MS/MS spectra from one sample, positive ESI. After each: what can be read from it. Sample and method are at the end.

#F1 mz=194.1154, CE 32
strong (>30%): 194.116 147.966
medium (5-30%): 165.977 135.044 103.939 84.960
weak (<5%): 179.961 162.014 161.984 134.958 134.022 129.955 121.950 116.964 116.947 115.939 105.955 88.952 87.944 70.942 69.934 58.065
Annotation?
Reads as inorganic or metal-containing ion. Retention 7.4 min.

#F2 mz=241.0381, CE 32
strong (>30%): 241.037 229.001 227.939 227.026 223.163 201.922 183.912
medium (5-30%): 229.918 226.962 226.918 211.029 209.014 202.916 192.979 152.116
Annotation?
Reads as metal adduct ion. The spectrum may be mixed. Retention 7.4 min.

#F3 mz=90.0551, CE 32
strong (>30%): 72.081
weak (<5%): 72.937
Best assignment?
Best ion formula, uncertain: C3H8NO2+. Much of the strong signal is not assigned to this ion. The spectrum may be mixed. Retention 7.3 min.

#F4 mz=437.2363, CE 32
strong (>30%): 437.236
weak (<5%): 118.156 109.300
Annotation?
Ion formula C18H38NaO10+; adduct and structure open. Another ion of the same compound would help confirm this. Retention 7.4 min.

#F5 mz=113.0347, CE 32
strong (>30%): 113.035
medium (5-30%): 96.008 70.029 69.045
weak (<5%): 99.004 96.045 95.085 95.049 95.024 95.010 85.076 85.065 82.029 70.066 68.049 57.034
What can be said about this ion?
[M+H]+ of C4H4N2O2; best candidate, uncertain: Uracil, O=c1cc[nH]c(=O)[nH]1. The spectrum may be mixed. Retention 7.3 min.
Structure candidates for C4H4N2O2 [M+H]+, most likely first: Uracil, O=c1cc[nH]c(=O)[nH]1: 0.66; other: 0.34
Peaks: 57.034 C3H5O+; 69.045 C3H5N2+; 70.029 C3H4NO+; 95.024 C4H3N2O+; 96.008 C4H2NO2+; 113.035 C4H5N2O2+ (precursor)

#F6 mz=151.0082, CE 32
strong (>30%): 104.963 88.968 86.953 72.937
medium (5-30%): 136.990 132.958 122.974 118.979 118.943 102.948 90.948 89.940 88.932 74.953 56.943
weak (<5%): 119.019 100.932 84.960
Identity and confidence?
Reads as inorganic or metal-containing ion. Retention 7.4 min.

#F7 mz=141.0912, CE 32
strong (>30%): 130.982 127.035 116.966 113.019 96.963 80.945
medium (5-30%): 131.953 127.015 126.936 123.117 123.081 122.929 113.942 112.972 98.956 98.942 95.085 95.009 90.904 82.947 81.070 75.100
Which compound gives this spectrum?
Ion formula C8H13O2+; adduct and structure open. Possibly formed in the source. Much of the strong signal is not assigned to this ion. The spectrum may be mixed. Retention 7.3 min.

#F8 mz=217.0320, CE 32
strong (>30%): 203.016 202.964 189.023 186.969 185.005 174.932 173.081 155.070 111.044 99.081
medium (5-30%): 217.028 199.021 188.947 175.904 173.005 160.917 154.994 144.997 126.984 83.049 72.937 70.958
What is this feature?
Best ion formula, uncertain: C6H10NaO7+. This spectrum alone may not be enough to confirm it. The spectrum may be mixed. Retention 7.4 min.

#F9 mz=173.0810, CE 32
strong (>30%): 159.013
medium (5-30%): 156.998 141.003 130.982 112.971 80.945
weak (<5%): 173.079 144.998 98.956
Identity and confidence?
Best ion formula, uncertain: C8H13O4+. Possibly formed in the source. Much of the strong signal is not assigned to this ion. The spectrum may be mixed. Retention 7.3 min.

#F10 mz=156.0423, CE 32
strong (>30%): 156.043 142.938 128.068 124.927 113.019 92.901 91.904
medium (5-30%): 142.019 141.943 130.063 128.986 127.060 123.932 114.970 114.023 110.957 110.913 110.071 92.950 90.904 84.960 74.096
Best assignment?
Unassigned. The spectrum may be mixed. Retention 7.3 min.

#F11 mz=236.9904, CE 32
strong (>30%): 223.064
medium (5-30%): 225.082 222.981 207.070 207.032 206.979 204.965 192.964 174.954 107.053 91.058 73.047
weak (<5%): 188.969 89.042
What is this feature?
Reads as siloxane background ion. The spectrum may be mixed. Retention 7.4 min.

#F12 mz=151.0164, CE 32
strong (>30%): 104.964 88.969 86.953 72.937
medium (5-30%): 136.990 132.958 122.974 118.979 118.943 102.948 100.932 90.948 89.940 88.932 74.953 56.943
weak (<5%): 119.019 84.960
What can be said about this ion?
Reads as inorganic or metal-containing ion. The spectrum may be mixed. Retention 7.4 min.

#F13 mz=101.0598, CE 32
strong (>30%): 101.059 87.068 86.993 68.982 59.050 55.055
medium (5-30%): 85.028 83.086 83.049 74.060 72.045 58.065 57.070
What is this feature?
Ion formula C5H9O2+; adduct and structure open. The spectrum may be mixed. Retention 7.3 min.

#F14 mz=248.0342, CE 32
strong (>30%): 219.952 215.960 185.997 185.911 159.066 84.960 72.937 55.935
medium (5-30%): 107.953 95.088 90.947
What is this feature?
Reads as inorganic or metal-containing ion. Retention 7.4 min.

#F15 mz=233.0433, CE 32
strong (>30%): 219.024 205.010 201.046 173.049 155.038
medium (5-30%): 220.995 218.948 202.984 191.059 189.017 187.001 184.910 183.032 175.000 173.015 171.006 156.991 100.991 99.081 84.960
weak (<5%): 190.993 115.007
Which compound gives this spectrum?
No confident match or formula. The spectrum may be mixed. Retention 7.3 min.

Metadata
Sample origin: Homo sapiens
MS platform: Thermo Q Exactive HF-X Orbitrap
Study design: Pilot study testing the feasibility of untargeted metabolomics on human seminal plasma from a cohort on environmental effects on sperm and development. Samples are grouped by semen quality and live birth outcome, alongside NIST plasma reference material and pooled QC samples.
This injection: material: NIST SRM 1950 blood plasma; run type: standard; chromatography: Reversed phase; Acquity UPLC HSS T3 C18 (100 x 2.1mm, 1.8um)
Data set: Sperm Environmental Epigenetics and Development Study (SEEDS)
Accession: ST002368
